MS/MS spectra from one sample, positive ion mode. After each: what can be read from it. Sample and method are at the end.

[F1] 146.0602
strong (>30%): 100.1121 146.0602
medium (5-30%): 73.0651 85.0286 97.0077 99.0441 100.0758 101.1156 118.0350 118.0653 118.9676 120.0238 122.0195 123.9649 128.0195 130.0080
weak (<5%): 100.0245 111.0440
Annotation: Ion formula probably C9H8NO+. Much of the strong signal is not assigned to this ion. Retention 1.3 min.

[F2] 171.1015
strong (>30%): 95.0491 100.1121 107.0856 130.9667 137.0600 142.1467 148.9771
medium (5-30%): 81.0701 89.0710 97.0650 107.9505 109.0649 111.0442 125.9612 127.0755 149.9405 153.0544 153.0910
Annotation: C9H15O3+; most likely C9H14O3 as [M+H]+. No structure assigned. Much of the strong signal is not assigned to this ion. Retention 1.2 min.

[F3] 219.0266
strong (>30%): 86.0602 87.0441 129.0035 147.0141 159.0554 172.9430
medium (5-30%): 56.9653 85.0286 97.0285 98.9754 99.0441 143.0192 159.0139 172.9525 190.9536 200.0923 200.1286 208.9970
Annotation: Fragments with one fitting formula: 99.0441 C5H7O2+, 97.0285 C5H5O2+, 86.0602 C4H8NO+, 85.0286 C4H5O2+. Formula: undetermined. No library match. Retention 0.3 min.

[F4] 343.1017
strong (>30%): 89.0598 [C4H9O2+] 133.0863 [C6H13O3+] 181.0497 [C9H9O4+ (C6H10O5 lost)]
medium (5-30%): 81.0337 [C5H5O+] 87.0442 [C4H7O2+] 97.0285 [C5H5O2+] 105.0337 [C7H5O+] 127.0393 [C6H7O3+] 140.0471 155.0703 [C8H11O3+ (C7H8O6 lost)] 163.0755 [C10H11O2+ (C5H8O7 lost)] 182.0533 327.2014
weak (<5%): 85.0286 123.0441 177.1128 283.1753 325.0926
Annotation: [M+H-H2O]+ of C15H20O10; a weak lead is COc1cc(C(=O)OCC2OC(O)C(O)C(O)C2O)cc(OC)c1O or something close to it. Class: Tannins. Confidence 0.51. Retention 1.9 min.
Chance of each structure: COc1cc(C(=O)OCC2OC(O)C(O)C(O)C2O)cc(OC)c1O as [M+H-H2O]+, p=0.32; Benzoic acid + 1O, 2MeO, O-Hex, COc1cc(C(=O)OC2OC(CO)C(O)C(O)C2O)cc(OC)c1O as [M+H-H2O]+, p=0.09; COc1cc2cc(OC)c1OC1OC(COC2=O)C(O)C(O)C1O as [M+H]+, p=0.03; something else, p=0.56

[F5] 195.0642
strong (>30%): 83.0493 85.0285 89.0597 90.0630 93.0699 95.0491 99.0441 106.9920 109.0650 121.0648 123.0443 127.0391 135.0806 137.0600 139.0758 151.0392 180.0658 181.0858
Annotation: Mass differences fit C2H2O3 to 121.0648, C3H2O3 to 109.0650. Fragments with one fitting formula: 139.0758 C8H11O2+, 137.0600 C8H9O2+, 135.0806 C9H11O+, 127.0391 C6H7O3+, 123.0443 C7H7O2+, 121.0648 C8H9O+, 109.0650 C7H9O+, 99.0441 C5H7O2+, 95.0491 C6H7O+, 93.0699 C7H9+, 89.0597 C4H9O2+, 85.0285 C4H5O2+, 83.0493 C5H7O+. Formula: undetermined. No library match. Retention 0.5 min.

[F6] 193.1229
strong (>30%): 87.0442 [C4H7O2+ (C8H10 lost)] 89.0598 133.1015 [C10H13+ (C2H4O2 lost)] 135.0444 [C8H7O2+ (C4H10 lost)] 149.0599 [C9H9O2+ (C3H8 lost)] 170.9733
medium (5-30%): 58.0656 91.8880 105.0701 [C8H9+ (C4H8O2 lost)] 129.0550 131.0856 [C10H11+ (C2H6O2 lost)] 135.0806 [C9H11O+ (C3H6O lost)] 141.9708 142.9784 148.0760 175.1114 [C12H15O+ (H2O lost)] 188.9249
Annotation: Ion formula probably C12H17O2+. Confidence 0.79. Retention 1.0 min.
Chance of each structure for C12H16O2 [M+H]+: Dimethylbenzylcarbinyl acetate, CC(=O)OC(C)(C)Cc1ccccc1, p=0.32; CC(=O)OC1CC2CC1C1CC=CC21, p=0.04; 8-tricyclo[5.2.1.02,6]dec-4-enyl acetate, CC(=O)OC1CC2CC1C1C=CCC21, p=0.03; something else, p=0.61

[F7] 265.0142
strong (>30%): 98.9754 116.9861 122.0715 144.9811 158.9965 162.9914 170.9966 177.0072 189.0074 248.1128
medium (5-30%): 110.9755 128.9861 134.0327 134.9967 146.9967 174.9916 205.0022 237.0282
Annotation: Likely calcium adduct ion: CaC12H10O3Na+. Confidence 0.73. Retention 0.2 min.

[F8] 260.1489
strong (>30%): 125.0963 [C8H13O+ (C4H9NO4 lost)] 143.1068 [C8H15O2+ (C4H7NO3 lost)]
medium (5-30%): 74.0968 [C4H12N+ (C8H10O5 lost)] 85.0649 [C5H9O+ (C7H13NO4 lost)] 95.0493 [C6H7O+ (C6H15NO4 lost)] 97.1013 [C7H13+ (C5H9NO5 lost)] 99.0441 [C5H7O2+ (C7H15NO3 lost)] 107.0859 [C8H11+ (C4H11NO5 lost)] 161.0963 [C11H13O+ (CH9NO4 lost)] 198.1491 [C11H20NO2+ (CH2O3 lost)] 209.1179 214.9773 215.0889 217.0523 224.1649 225.1129 [C12H17O4+ (H2O + NH3 lost)] 242.1750 243.0321
Annotation: Ion formula probably C12H22NO5+. Confidence 0.86. Retention 0.9 min.

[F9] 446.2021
strong (>30%): 249.1121 [C14H17O4+ (C6H15NO6 lost)] 251.1276 [C14H19O4+ (C6H13NO6 lost)]
medium (5-30%): 73.0287 [C3H5O2+] 115.0393 [C5H7O3+] 133.0498 [C5H9O4+] 179.0553 [C6H11O6+] 187.0758 [C12H11O2+] 189.0914 [C12H13O2+] 201.0916 [C13H13O2+] 219.1018 [C13H15O3+] 233.1171 [C14H17O3+] 250.1161 252.1307
weak (<5%): 87.0442 [C4H7O2+] 159.0804 [C11H11O+] 173.0963 [C12H13O+] 207.1016 [C12H15O3+] 221.1177 [C13H17O3+]
Annotation: C20H32NO10+; most likely C20H28O10 as [M+NH4]+. No structure assigned. Confidence 0.77. Retention 2.3 min.

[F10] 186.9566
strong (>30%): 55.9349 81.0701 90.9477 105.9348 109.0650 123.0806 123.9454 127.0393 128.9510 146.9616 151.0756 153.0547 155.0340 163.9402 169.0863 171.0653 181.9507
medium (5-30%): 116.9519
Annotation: Likely iron adduct ion: FeC4H5NO4+. Confidence 0.90. Retention 1.1 min.

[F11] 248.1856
strong (>30%): 85.0649 [C5H9O+ (C7H17NO3 lost)] 149.0962 [C10H13O+ (C2H13NO3 lost)] 167.1069 [C10H15O2+ (C2H11NO2 lost)] 195.1023 224.9276
medium (5-30%): 81.0700 [C6H9+ (C6H17NO4 lost)] 95.0491 [C6H7O+ (C6H19NO3 lost)] 95.0856 [C7H11+ (C5H15NO4 lost)] 99.0441 [C5H7O2+ (C7H19NO2 lost)] 107.0857 [C8H11+ (C4H15NO4 lost)] 109.0649 [C7H9O+ (C5H17NO3 lost)] 121.1013 [C9H13+ (C3H13NO4 lost)] 125.0965 [C8H13O+ (C4H13NO3 lost)] 135.0806 [C9H11O+ (C3H15NO3 lost)] 153.0911 [C9H13O2+ (C3H13NO2 lost)] 185.1178 [C10H17O3+ (C2H9NO lost)] 213.0764 213.1124
Annotation: C12H26NO4+; most likely C12H22O4 as [M+NH4]+. No structure assigned. Confidence 0.74. Retention 1.1 min.

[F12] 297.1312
strong (>30%): 87.0441 [C4H7O2+] 297.1310 [C13H22NaO6+ (precursor)]
medium (5-30%): 74.0966 95.0493 [C6H7O+] 99.0441 [C5H7O2+ (C8H15NaO4 lost)] 103.0756 [C5H11O2+ (C8H11NaO4 lost)] 109.0649 [C7H9O+ (C6H13NaO5 lost)] 123.0419 [C5H8NaO2+ (C8H14O4 lost)] 125.0599 [C7H9O2+ (C6H13NaO4 lost)] 155.0317 [C5H8NaO4+ (C8H14O2 lost)] 181.0495 279.1204 [C13H20NaO5+ (H2O lost)] 281.1377
weak (<5%): 111.0805 [C7H11O+ (C6H11NaO5 lost)] 151.0758 [C9H11O2+ (C4H11NaO4 lost)] 181.0862 [C10H13O3+ (C3H9NaO3 lost)] 219.0293 233.1167
Annotation: Ion formula probably C13H22NaO6+. This ion alone may not settle the call. Confidence 0.74. Retention 2.3 min.

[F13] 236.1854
strong (>30%): 155.1068 [C9H15O2+ (C2H11NO2 lost)]
medium (5-30%): 55.9348 87.0442 [C4H7O2+ (C7H19NO2 lost)] 90.9767 95.0854 [C7H11+ (C4H15NO4 lost)] 97.0649 [C6H9O+ (C5H17NO3 lost)] 99.0442 [C5H7O2+ (C6H19NO2 lost)] 101.0598 [C5H9O2+ (C6H17NO2 lost)] 109.0650 [C7H9O+ (C4H17NO3 lost)] 113.9639 115.9642 137.0966 [C9H13O+ (C2H13NO3 lost)] 155.0701 156.1101 173.1174 [C9H17O3+ (C2H9NO lost)] 183.1017 192.0885 195.9593
Annotation: C11H26NO4+; most likely C11H22O4 as [M+NH4]+. No structure assigned. Confidence 0.87. Retention 0.5 min.

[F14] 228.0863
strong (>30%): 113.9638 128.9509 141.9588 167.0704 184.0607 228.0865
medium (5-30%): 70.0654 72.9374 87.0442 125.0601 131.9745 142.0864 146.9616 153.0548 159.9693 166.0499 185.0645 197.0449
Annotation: Mass differences fit CH5N to 197.0449, C2H5NO2 to 153.0548, C3H2O3 to 142.0864. Fragments with one fitting formula: 153.0548 C8H9O3+, 142.0864 C7H12NO2+, 125.0601 C7H9O2+, 87.0442 C4H7O2+, 70.0654 C4H8N+. Formula: undetermined. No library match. Retention 0.4 min.

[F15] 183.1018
strong (>30%): 99.0441 [C5H7O2+ (C5H8O lost)] 113.9638 123.0806 [C8H11O+ (C2H4O2 lost)] 125.0599 [C7H9O2+ (C3H6O lost)] 137.0964 [C9H13O+ (CH2O2 lost)] 165.0911 [C10H13O2+ (H2O lost)] 183.1019 [C10H15O3+ (precursor)]
medium (5-30%): 71.0494 [C4H7O+ (C6H8O2 lost)] 93.0699 [C7H9+ (C3H6O3 lost)] 95.0855 [C7H11+ (C3H4O3 lost)] 97.0648 [C6H9O+ (C4H6O2 lost)] 109.1013 [C8H13+ (C2H2O3 lost)] 127.0755 [C7H11O2+ (C3H4O lost)] 131.9745 141.9588 147.0806 [C10H11O+ (2 H2O lost)] 155.1067 [C9H15O2+ (CO lost)] 159.9691
Annotation: C10H15O3+; most likely C10H14O3 as [M+H]+. No structure assigned. Confidence 0.85. Retention 1.6 min.

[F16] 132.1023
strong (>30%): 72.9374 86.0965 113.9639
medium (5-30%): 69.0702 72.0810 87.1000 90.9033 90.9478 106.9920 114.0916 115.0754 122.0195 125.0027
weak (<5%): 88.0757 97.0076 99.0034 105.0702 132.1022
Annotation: C6H14NO2+; most likely C6H13NO2 as [M+H]+. No structure assigned. Much of the strong signal is not assigned to this ion. Retention 1.1 min.

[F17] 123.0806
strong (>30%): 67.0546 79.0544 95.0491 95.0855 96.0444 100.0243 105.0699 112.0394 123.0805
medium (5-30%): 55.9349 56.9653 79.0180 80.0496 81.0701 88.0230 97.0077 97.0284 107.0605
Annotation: Composition C8H11O+; not identified further. This scan alone may not settle the call. Retention 0.6 min.

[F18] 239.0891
strong (>30%): 99.0441 [C5H7O2+ (C5H9NaO3 lost)] 239.0890 [C10H16NaO5+ (precursor)]
medium (5-30%): 89.0596 [C4H9O2+ (C6H7NaO3 lost)] 95.0492 [C6H7O+ (C4H9NaO4 lost)] 109.0648 [C7H9O+ (C3H7NaO4 lost)] 111.0805 [C7H11O+ (C3H5NaO4 lost)] 121.1014 [C9H13+ (CH3NaO5 lost)] 123.0806 [C8H11O+ (C2H5NaO4 lost)] 129.0913 [C7H13O2+ (C3H3NaO3 lost)] 133.0859 [C6H13O3+ (C4H3NaO2 lost)] 135.0807 [C9H11O+ (CH5NaO4 lost)] 163.0754 [C10H11O2+ (H5NaO3 lost)] 165.0911 [C10H13O2+ (H3NaO3 lost)] 179.0706 [C10H11O3+ (H5NaO2 lost)] 181.0858 [C10H13O3+ (H3NaO2 lost)] 205.1226 221.0808 221.1166
Annotation: Ion formula probably C10H16NaO5+. The call may need more than this one scan. Confidence 0.68. Retention 2.2 min.

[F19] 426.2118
strong (>30%): 167.0703 [C9H11O3+]
medium (5-30%): 91.8889 97.0286 [C5H5O2+] 101.9534 121.1449 144.9557 157.0499 [C7H9O4+] 168.0737 225.1254 232.7458 242.2332 287.8171 345.1339 [C19H21O6+ (C2H11NO2 lost)]
Annotation: Ion formula probably C21H32NO8+. Confidence 0.78. Retention 2.2 min.

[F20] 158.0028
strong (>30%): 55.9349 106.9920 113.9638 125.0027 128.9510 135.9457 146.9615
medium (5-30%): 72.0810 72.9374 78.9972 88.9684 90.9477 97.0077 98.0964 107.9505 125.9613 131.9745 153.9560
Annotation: Likely inorganic or metal-containing ion. Confidence 0.80. Retention 0.1 min.

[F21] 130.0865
strong (>30%): 71.0494 [C4H7O+ (C2H5NO lost)] 84.0445 [C4H6NO+ (C2H6O lost)] 112.0758 [C6H10NO+ (H2O lost)] 130.0865 [C6H12NO2+ (precursor)]
medium (5-30%): 69.0338 [C4H5O+ (C2H7NO lost)] 69.0701 [C5H9+ (CH3NO2 lost)] 70.0654 [C4H8N+ (C2H4O2 lost)] 72.9374 83.0492 [C5H7O+ (CH5NO lost)] 84.0809 [C5H10N+ (CH2O2 lost)] 85.0649 [C5H9O+ (CH3NO lost)] 86.0965 [C5H12N+ (CO2 lost)] 87.0041 88.9527 97.0076 113.0598 [C6H9O2+ (NH3 lost)] 113.9639 120.0237
Annotation: C6H12NO2+; most likely C6H11NO2 as [M+H]+. No structure assigned. Confidence 0.75. Retention 0.4 min.

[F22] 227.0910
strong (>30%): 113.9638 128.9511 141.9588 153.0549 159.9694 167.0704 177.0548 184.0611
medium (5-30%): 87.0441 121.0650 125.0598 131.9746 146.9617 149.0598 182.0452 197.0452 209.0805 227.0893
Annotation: Ion formula probably C11H15O5+. The call may need more than this one scan. Retention 0.5 min.

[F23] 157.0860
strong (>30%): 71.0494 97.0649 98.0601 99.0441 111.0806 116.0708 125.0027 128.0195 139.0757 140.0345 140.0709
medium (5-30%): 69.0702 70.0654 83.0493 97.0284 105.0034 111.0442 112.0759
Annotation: Mass differences fit H2O to 139.0757, CH2O2 to 111.0806, C2H6O to 111.0442, C2H4O2 to 97.0649. Fragments with one fitting formula: 139.0757 C8H11O2+, 116.0708 C5H10NO2+, 112.0759 C6H10NO+, 111.0806 C7H11O+, 111.0442 C6H7O2+, 99.0441 C5H7O2+, 98.0601 C5H8NO+, 97.0649 C6H9O+, 97.0284 C5H5O2+, 83.0493 C5H7O+, 71.0494 C4H7O+, 69.0702 C5H9+. Formula: undetermined. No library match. Retention 0.3 min.

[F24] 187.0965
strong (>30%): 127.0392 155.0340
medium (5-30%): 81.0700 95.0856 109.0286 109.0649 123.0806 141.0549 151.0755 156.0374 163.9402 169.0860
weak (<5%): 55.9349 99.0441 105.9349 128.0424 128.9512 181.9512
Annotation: C9H15O4+; most likely C9H14O4 as [M+H]+. No structure assigned. Much of the strong signal is not assigned to this ion. Retention 1.7 min.

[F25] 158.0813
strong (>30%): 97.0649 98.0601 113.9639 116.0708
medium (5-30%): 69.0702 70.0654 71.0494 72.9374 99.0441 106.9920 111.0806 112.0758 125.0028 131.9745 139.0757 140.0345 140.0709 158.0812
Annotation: Composition C7H12NO3+; not identified further. Retention 0.3 min.

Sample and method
Source: Homo sapiens
Acquired on: Q Exactive
Preparation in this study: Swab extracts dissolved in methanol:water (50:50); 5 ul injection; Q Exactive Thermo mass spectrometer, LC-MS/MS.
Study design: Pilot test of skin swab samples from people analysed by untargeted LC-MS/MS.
Sample metadata: material: skin swab; extract: methanol:water (50:50); method: Q Exactive, LC-MS/MS
Project: CMI Loreal pilot swab samples test
Repository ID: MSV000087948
